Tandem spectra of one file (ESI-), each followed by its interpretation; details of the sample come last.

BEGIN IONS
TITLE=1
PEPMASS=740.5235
279.2329 77 C18H31O2-
281.2484 100 C18H33O2-
740.5255 97 C41H75NO8P- (precursor)
END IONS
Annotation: C41H75NO8P-; most likely C41H76NO8P as [M-H]-. No structure assigned.

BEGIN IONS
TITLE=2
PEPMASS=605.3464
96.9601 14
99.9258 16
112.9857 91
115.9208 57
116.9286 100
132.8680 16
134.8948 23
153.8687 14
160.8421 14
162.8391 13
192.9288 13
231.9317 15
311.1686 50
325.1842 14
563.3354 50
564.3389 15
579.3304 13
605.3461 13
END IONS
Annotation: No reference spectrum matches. Formula: undetermined. Losses from the precursor: C2H2O to 563.3354.

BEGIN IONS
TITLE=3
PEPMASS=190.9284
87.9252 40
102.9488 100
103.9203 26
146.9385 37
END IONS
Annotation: Reads as inorganic or metal-containing ion.

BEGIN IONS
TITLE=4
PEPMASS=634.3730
78.9589 23 O3P-
171.1029 100 C9H15O3-
255.2334 28 C16H31O2-
634.3735 57 C31H57NO10P- (precursor)
END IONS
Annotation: C31H57NO10P-; most likely C31H58NO10P as [M-H]-. No structure assigned. Likely class: Glycerophospholipids.
Ranked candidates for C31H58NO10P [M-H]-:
  10% CCCCCCCCCCCCCCCC(=O)OCC(COP(=O)(O)OCCNC=O)OC(=O)CCCCCCCC=O (in silico)
  90% none of these

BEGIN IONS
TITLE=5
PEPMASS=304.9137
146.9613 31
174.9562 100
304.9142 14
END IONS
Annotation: Reads as inorganic or metal-containing ion. A better scan would help confirm this.

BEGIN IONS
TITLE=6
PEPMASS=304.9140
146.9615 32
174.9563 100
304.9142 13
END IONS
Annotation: Reads as inorganic or metal-containing ion. A better scan would help confirm this.

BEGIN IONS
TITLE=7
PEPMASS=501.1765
367.1911 35 C23H27O4- (loss of C3H2O6)
411.1811 46 C24H27O6- (loss of C2H2O4)
455.1709 100 C25H27O8- (loss of CH2O2)
END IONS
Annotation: Composition C26H29O10-; not identified further. Likely class: Furopyrans.

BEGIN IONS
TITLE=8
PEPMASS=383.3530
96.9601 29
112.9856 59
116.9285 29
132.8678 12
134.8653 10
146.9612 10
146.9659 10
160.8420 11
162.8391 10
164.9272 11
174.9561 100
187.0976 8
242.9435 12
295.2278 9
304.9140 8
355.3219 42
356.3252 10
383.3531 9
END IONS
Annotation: Best ion formula, uncertain: C24H47O3-. Some main peaks are unassigned, so the spectrum may be mixed.

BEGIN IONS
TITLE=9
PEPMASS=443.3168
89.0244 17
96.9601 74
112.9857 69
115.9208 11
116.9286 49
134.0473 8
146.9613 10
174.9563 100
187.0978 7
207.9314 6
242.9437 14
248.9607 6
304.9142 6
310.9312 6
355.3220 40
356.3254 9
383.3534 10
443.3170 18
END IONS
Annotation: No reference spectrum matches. Formula: undetermined. Fragments with one fitting formula: 134.0473 C5H4N5-, 89.0244 C3H5O3-.

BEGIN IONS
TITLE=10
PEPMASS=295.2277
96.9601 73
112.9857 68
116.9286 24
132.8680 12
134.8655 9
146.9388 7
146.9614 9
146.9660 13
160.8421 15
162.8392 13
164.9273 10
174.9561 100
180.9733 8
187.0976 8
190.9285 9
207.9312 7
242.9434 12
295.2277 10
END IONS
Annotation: Reads as inorganic or metal-containing ion.
